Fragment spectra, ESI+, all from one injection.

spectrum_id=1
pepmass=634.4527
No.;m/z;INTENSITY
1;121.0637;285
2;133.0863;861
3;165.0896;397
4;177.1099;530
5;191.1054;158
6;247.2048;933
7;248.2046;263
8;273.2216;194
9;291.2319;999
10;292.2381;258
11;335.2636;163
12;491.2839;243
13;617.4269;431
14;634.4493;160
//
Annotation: Tentatively Nonoxynol-9, CCCCCCCCCc1ccc(OCCOCCOCCOCCOCCOCCOCCOCCOCCO)cc1 (C33H60O10, [M+NH4]+). Eluted at 414 s.
Ranked candidates for C33H60O10 [M+NH4]+: Nonoxynol-9, CCCCCCCCCc1ccc(OCCOCCOCCOCCOCCOCCOCCOCCOCCO)cc1: 0.53; CCC(C)CCC(CC)c1ccc(OCCOCCOCCOCCOCCOCCOCCOCCOCCO)cc1: 0.07; CCC(C)CC(C)(CC)c1ccc(OCCOCCOCCOCCOCCOCCOCCOCCOCCO)cc1: 0.06; CCCCCCC(C)(C)c1ccc(OCCOCCOCCOCCOCCOCCOCCOCCOCCO)cc1: 0.05; something else: 0.29
Peak assignments: 121.0637 C8H9O+; 133.0863 C6H13O3+; 165.0896 C10H13O2+; 191.1054 C12H15O2+; 247.2048 C17H27O+; 273.2216 C19H29O+; 291.2319 C19H31O2+; 491.2839 C24H43O10+ (loss of C9H21N); 634.4493 C33H64NO10+ (precursor)

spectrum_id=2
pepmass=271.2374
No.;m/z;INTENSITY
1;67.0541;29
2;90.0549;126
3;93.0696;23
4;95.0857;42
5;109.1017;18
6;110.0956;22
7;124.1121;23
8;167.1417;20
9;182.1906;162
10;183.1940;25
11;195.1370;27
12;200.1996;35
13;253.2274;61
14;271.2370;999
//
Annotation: Ion formula probably C15H31N2O2+. Eluted at 294 s.
Peak assignments: 67.0541 C5H7+; 90.0549 C3H8NO2+ (loss of C12H23N); 93.0696 C7H9+ (loss of C8H22N2O2); 95.0857 C7H11+ (loss of C8H20N2O2); 109.1017 C8H13+ (loss of C7H18N2O2); 110.0956 C7H12N+ (loss of C8H19NO2); 124.1121 C8H14N+ (loss of C7H17NO2); 167.1417 C11H19O+ (loss of C4H12N2O); 182.1906 C12H24N+ (loss of C3H7NO2); 200.1996 C12H26NO+ (loss of C3H5NO); 253.2274 C15H29N2O+ (loss of H2O); 271.2370 C15H31N2O2+ (precursor)

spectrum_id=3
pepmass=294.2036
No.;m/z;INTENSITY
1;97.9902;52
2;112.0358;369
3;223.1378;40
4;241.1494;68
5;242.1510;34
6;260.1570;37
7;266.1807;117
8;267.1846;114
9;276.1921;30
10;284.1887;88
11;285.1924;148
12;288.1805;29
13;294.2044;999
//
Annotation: Likely N-Dodecanoyl-N-methylglycine, CCCCCCCCCCCC(=O)N(C)CC(=O)O or a close isomer (C15H29NO3, [M+Na]+). Eluted at 375 s.

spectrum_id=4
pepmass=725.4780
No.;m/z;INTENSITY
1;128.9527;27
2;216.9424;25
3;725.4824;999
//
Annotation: Ion formula probably C38H70NaO11+. Another ion of the same compound would help confirm this. Eluted at 459 s.

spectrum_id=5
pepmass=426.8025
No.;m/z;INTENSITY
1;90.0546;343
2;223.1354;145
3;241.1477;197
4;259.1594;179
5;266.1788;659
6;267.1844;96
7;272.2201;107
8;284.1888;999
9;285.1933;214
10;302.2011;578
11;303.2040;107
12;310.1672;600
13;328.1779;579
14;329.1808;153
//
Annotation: Low-mass fragments fit 90.0546 C3H8NO2+. No confident formula. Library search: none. Eluted at 376 s.

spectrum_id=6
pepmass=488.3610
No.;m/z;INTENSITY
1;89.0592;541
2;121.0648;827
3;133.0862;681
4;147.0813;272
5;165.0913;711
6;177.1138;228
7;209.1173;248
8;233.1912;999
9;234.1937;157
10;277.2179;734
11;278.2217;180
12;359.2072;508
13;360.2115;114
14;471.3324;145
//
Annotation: Precursor loses NH3 to 471.3324. Low-mass fragments fit 133.0862 C6H13O3+, 121.0648 C8H9O+, 89.0592 C4H9O2+. Often a marker: 133.0862 (polyethylene glycol unit), 89.0592 (polyethylene glycol unit); isomers are possible. No confident formula. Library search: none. Eluted at 398 s.

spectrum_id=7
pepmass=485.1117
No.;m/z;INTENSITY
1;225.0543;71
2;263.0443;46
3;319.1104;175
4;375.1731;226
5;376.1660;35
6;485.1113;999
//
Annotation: Ion formula C23H21F3N2NaO3S+; adduct and structure open. Another ion of the same compound would help confirm this. Eluted at 454 s.

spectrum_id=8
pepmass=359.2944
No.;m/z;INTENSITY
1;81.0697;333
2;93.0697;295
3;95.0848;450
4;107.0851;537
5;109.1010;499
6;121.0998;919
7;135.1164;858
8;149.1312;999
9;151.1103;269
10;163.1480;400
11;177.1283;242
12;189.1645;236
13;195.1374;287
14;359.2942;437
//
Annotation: Tentatively Lithocholic acid, CC(CCC(=O)O)C1CCC2C3CCC4CC(O)CCC4(C)C3CCC12C (C24H40O3, [M+H-H2O]+). Class: Steroids and steroid derivatives. Eluted at 410 s.
Ranked candidates for C24H40O3 [M+H-H2O]+: Lithocholic acid, CC(CCC(=O)O)C1CCC2C3CCC4CC(O)CCC4(C)C3CCC12C: 0.60; CC(CCC(=O)O)C1CCC2C3CCC4CCCC(O)C4(C)C3CCC12C: 0.04; 7alpha-Hydroxy-5beta-cholan-24-oic Acid, CC(CCC(=O)O)C1CCC2C3C(O)CC4CCCCC4(C)C3CCC12C: 0.03; something else: 0.33
Peak assignments: 81.0697 C6H9+; 93.0697 C7H9+; 95.0848 C7H11+; 107.0851 C8H11+; 109.1010 C8H13+; 121.0998 C9H13+; 135.1164 C10H15+; 149.1312 C11H17+; 151.1103 C10H15O+; 163.1480 C12H19+ (loss of C12H20O2); 195.1374 C12H19O2+ (loss of C12H20); 359.2942 C24H39O2+ (precursor)

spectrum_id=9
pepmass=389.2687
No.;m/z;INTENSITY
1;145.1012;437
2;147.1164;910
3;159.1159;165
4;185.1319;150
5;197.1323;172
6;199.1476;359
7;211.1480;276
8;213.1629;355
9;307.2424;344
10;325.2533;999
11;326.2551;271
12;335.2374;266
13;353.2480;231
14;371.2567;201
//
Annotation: Ion formula C24H37O4+; adduct and structure open. Class: Steroids and steroid derivatives. Eluted at 339 s.
Peak assignments: 145.1012 C11H13+; 147.1164 C11H15+; 159.1159 C12H15+; 185.1319 C14H17+; 197.1323 C15H17+ (loss of C9H20O4); 199.1476 C15H19+ (loss of C9H18O4); 211.1480 C16H19+ (loss of C8H18O4); 213.1629 C16H21+ (loss of C8H16O4); 371.2567 C24H35O3+ (loss of H2O)

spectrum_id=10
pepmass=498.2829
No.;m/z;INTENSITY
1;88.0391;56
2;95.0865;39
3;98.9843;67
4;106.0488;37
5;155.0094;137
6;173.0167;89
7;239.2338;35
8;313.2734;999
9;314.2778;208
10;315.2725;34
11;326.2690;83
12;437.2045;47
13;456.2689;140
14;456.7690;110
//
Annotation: Probably LPS 16:0, C22H44NO9P, as [M+H]+. Eluted at 379 s.
Peak assignments: 88.0391 C3H6NO2+; 98.9843 H4O4P+; 155.0094 C3H8O5P+; 313.2734 C19H37O3+ (loss of C3H8NO6P); 326.2690 C19H36NO3+ (loss of C3H9O6P); 456.2689 C20H43NO8P+ (loss of C2H2O)

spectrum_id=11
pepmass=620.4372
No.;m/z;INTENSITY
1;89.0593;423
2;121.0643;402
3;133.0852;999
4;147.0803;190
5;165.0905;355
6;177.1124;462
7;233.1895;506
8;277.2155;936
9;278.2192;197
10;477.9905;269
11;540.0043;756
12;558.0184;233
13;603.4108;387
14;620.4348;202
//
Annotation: Tentatively Igepal CA, CC(C)(C)CC(C)(C)c1ccc(OCCOCCOCCOCCOCCOCCOCCOCCOCCO)cc1 (C32H58O10, [M+NH4]+). Eluted at 401 s.
Ranked candidates for C32H58O10 [M+NH4]+: Igepal CA, CC(C)(C)CC(C)(C)c1ccc(OCCOCCOCCOCCOCCOCCOCCOCCOCCO)cc1: 0.51; CCCCCCCCc1ccc(OCCOCCOCCOCCOCCOCCOCCOCCOCCO)cc1: 0.13; CC(C)CCCCCc1ccc(OCCOCCOCCOCCOCCOCCOCCOCCOCCO)cc1: 0.04; something else: 0.32
Peak assignments: 89.0593 C4H9O2+; 121.0643 C8H9O+; 133.0852 C6H13O3+; 147.0803 C10H11O+; 165.0905 C10H13O2+; 177.1124 C8H17O4+; 233.1895 C16H25O+; 277.2155 C18H29O2+; 603.4108 C32H59O10+ (loss of NH3); 620.4348 C32H62NO10+ (precursor)

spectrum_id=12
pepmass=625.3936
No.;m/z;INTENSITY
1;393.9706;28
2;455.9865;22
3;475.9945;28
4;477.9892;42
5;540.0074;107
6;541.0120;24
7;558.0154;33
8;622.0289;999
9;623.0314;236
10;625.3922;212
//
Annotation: Ion formula probably C34H57O10+. The call may need more than this one scan. Much of the strong signal is not assigned to this ion. Eluted at 366 s.

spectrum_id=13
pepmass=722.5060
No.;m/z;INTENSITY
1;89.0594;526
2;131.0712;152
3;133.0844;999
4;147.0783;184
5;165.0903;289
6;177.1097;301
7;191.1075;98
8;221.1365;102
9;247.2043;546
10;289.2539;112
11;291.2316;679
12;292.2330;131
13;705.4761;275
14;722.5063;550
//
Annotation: Ion formula C37H72NO12+; adduct and structure open. Eluted at 412 s.
Peak assignments: 89.0594 C4H9O2+; 165.0903 C10H13O2+; 221.1365 C10H21O5+; 247.2043 C17H27O+; 291.2316 C19H31O2+; 705.4761 C37H69O12+ (loss of NH3); 722.5063 C37H72NO12+ (precursor)

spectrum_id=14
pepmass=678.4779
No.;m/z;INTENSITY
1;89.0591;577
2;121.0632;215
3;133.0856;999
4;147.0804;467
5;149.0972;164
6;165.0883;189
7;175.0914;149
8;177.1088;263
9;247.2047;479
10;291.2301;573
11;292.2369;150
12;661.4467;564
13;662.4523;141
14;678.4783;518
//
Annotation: [M+NH4]+ of C35H64O11; a weak lead is CCCCCCCCCc1ccc(OCCOCCOCCOCCOCCOCCOCCOCCOCCOCCO)cc1 or something close to it. Eluted at 417 s.
Ranked candidates for C35H64O11 [M+NH4]+: CCCCCCCCCc1ccc(OCCOCCOCCOCCOCCOCCOCCOCCOCCOCCO)cc1: 0.27; CCCCCCC(C)(C)c1ccc(OCCOCCOCCOCCOCCOCCOCCOCCOCCOCCO)cc1: 0.16; CC(C)CC(C)CC(C)c1ccc(OCCOCCOCCOCCOCCOCCOCCOCCOCCOCCO)cc1: 0.04; something else: 0.53
Peak assignments: 89.0591 C4H9O2+; 133.0856 C6H13O3+; 147.0804 C10H11O+; 247.2047 C17H27O+; 291.2301 C19H31O2+; 661.4467 C35H65O11+ (loss of NH3); 678.4783 C35H68NO11+ (precursor)

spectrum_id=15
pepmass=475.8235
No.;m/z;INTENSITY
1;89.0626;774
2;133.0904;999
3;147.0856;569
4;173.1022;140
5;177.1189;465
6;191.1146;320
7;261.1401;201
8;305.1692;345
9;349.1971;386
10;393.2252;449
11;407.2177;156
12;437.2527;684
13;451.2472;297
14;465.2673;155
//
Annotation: Low-mass fragments fit 173.1022 C6H13N4O2+. No confident formula. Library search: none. Eluted at 369 s.

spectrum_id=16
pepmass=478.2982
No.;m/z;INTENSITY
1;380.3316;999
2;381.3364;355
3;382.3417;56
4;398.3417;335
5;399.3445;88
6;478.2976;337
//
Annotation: Ion formula probably C27H44NO4S+. Class: Steroids and steroid derivatives. Eluted at 264 s.
Peak assignments: 380.3316 C27H42N+ (loss of H2O4S); 398.3417 C27H44NO+ (loss of SO3); 478.2976 C27H44NO4S+ (precursor)

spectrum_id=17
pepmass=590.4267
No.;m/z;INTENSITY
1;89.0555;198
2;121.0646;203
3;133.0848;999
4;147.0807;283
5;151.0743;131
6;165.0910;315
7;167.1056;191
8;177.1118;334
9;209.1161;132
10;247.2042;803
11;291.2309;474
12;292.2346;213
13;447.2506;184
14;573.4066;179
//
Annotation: [M+NH4]+ of C31H56O9; a weak lead is CCCCCCCCCc1ccc(OCCOCCOCCOCCOCCOCCOCCOCCO)cc1 or something close to it. Eluted at 414 s.
Ranked candidates for C31H56O9 [M+NH4]+: CCCCCCC(C)(C)c1ccc(OCCOCCOCCOCCOCCOCCOCCOCCO)cc1: 0.19; CCCCCCCCCc1ccc(OCCOCCOCCOCCOCCOCCOCCOCCO)cc1: 0.19; something else: 0.62
Peak assignments: 121.0646 C8H9O+; 147.0807 C10H11O+; 151.0743 C9H11O2+; 165.0910 C10H13O2+; 167.1056 C10H15O2+; 209.1161 C12H17O3+; 247.2042 C17H27O+; 291.2309 C19H31O2+

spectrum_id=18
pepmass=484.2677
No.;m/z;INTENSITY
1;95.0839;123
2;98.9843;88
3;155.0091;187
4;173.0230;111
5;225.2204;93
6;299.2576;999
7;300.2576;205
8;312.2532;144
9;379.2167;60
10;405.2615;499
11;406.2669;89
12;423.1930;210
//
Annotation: Probably LPS 15:0, C21H42NO9P, as [M+H]+. Eluted at 361 s.
Peak assignments: 98.9843 H4O4P+; 155.0091 C3H8O5P+; 225.2204 C15H29O+; 299.2576 C18H35O3+ (loss of C3H8NO6P); 312.2532 C18H34NO3+ (loss of C3H9O6P)

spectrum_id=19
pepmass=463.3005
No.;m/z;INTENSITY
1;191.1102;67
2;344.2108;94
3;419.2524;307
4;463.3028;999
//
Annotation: Ion formula probably C25H44NaO6+. A better scan would help confirm this. Eluted at 417 s.

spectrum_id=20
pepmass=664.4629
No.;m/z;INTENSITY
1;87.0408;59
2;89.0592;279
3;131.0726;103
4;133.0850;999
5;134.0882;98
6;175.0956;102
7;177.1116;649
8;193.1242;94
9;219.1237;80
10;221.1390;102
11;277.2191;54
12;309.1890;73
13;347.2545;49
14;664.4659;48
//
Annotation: Ion formula probably C34H66NO11+. Eluted at 366 s.
Ranked candidates for C34H62O11 [M+NH4]+: Oxtoxynol-10, CC(C)(C)CC(C)(C)c1ccc(OCCOCCOCCOCCOCCOCCOCCOCCOCCOCCO)cc1: 0.35; CCCCCCCCc1ccc(OCCOCCOCCOCCOCCOCCOCCOCCOCCOCCO)cc1: 0.08; CCCCCCCCc1ccccc1OCCOCCOCCOCCOCCOCCOCCOCCOCCOCCO: 0.06; CC(C)(C)c1ccc(OCCOCCOCCOCCOCCOCCOCCOCCOCCOCCO)c(C(C)(C)C)c1: 0.06; CCCCCC(C)(C)c1ccc(OCCOCCOCCOCCOCCOCCOCCOCCOCCOCCO)cc1: 0.05; something else: 0.40
Peak assignments: 89.0592 C4H9O2+; 133.0850 C6H13O3+; 175.0956 C8H15O4+; 177.1116 C8H17O4+; 309.1890 C14H29O7+; 664.4659 C34H66NO11+ (precursor)

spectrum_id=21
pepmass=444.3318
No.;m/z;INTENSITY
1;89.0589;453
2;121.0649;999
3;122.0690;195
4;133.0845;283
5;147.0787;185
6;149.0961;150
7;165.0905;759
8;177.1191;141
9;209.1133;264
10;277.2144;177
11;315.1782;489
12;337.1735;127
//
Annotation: Tentatively CC(C)(C)CC(C)(C)c1ccc(OCCOCCOCCOCCOCCO)cc1 (C24H42O6, [M+NH4]+). Eluted at 404 s.
Ranked candidates for C24H42O6 [M+NH4]+: CC(C)(C)CC(C)(C)c1ccc(OCCOCCOCCOCCOCCO)cc1: 0.66; CCCCCC(C)(C)c1ccc(OCCOCCOCCOCCOCCO)cc1: 0.04; something else: 0.30
Peak assignments: 121.0649 C8H9O+; 149.0961 C10H13O+; 165.0905 C10H13O2+; 315.1782 C16H27O6+ (loss of C8H19N)

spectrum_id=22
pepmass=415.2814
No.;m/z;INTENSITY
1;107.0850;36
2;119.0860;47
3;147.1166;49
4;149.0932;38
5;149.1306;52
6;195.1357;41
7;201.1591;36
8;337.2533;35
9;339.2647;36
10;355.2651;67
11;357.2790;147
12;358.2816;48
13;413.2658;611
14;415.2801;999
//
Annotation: Ion formula C24H40NaO4+; adduct and structure open. Eluted at 355 s.

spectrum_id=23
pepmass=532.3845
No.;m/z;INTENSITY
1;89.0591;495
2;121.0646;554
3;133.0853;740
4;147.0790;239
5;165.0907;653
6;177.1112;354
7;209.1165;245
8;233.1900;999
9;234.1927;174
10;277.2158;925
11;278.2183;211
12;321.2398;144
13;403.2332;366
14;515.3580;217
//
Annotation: Likely CC(C)(C)CC(C)(C)c1ccc(OCCOCCOCCOCCOCCOCCOCCO)cc1 (C28H50O8, [M+NH4]+). Eluted at 399 s.
Ranked candidates for C28H50O8 [M+NH4]+: CC(C)(C)CC(C)(C)c1ccc(OCCOCCOCCOCCOCCOCCOCCO)cc1: 0.76; something else: 0.24
Peak assignments: 121.0646 C8H9O+; 147.0790 C10H11O+; 165.0907 C10H13O2+; 209.1165 C12H17O3+; 233.1900 C16H25O+; 277.2158 C18H29O2+; 515.3580 C28H51O8+ (loss of NH3)

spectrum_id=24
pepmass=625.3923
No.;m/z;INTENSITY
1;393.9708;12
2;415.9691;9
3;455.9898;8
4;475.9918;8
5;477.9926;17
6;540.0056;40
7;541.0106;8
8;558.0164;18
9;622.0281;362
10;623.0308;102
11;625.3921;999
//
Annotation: Ion formula C32H58NaO10+; adduct and structure open. Another ion of the same compound would help confirm this. Eluted at 400 s.

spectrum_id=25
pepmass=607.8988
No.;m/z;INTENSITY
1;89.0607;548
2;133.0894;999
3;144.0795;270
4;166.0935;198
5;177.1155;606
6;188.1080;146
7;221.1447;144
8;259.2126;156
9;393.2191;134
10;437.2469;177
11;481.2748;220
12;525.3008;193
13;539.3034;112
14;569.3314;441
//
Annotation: Low-mass fragments fit 144.0795 C10H10N+. No confident formula. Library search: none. Eluted at 371 s.

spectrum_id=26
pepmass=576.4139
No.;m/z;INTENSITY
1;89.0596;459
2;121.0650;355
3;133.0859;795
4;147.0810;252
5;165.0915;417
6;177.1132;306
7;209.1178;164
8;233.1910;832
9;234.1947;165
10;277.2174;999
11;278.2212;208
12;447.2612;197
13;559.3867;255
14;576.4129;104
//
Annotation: Precursor loses NH3 to 559.3867. Low-mass fragments fit 133.0859 C6H13O3+, 121.0650 C8H9O+, 89.0596 C4H9O2+. Often a marker: 133.0859 (polyethylene glycol unit), 89.0596 (polyethylene glycol unit); isomers are possible. No confident formula. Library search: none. Eluted at 398 s.

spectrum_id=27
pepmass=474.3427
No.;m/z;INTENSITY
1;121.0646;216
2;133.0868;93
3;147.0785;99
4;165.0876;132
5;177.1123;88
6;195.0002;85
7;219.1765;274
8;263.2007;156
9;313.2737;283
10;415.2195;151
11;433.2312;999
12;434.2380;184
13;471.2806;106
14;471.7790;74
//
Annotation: Ion formula C25H48NO7+; adduct and structure open. A better scan would help confirm this. Much of the strong signal is not assigned to this ion. Eluted at 382 s.

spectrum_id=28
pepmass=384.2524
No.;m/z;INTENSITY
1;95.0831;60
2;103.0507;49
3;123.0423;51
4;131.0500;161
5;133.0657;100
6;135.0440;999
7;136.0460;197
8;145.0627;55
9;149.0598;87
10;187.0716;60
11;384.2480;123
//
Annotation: Ion formula C24H34NO3+; adduct and structure open. Class: Benzodioxoles. A better scan would help confirm this. Eluted at 443 s.
Peak assignments: 135.0440 C8H7O2+; 149.0598 C9H9O2+; 384.2480 C24H34NO3+ (precursor)

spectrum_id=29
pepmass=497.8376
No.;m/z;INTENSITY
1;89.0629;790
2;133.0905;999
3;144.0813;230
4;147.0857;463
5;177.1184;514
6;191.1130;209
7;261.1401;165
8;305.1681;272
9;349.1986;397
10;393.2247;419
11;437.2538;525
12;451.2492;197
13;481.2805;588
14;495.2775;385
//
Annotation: No confident formula. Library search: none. Eluted at 368 s.

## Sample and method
Source: Homo sapiens
Instrument: maXis
Study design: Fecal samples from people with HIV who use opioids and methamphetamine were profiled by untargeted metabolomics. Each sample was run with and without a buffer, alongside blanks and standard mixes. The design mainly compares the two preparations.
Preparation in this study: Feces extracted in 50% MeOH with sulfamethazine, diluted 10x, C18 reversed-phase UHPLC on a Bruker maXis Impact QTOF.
Run details: clinical group: HIV infection with opioid and methamphetamine addiction; material: feces; treatment: no buffer; method: C18 RP-UHPLC, Bruker maXis Impact; extract: 50% methanol
Project: SEED - HNRC MIBI HIV fecal samples 04042019
Tags: CMI, SEED, HIV, fecal, Human
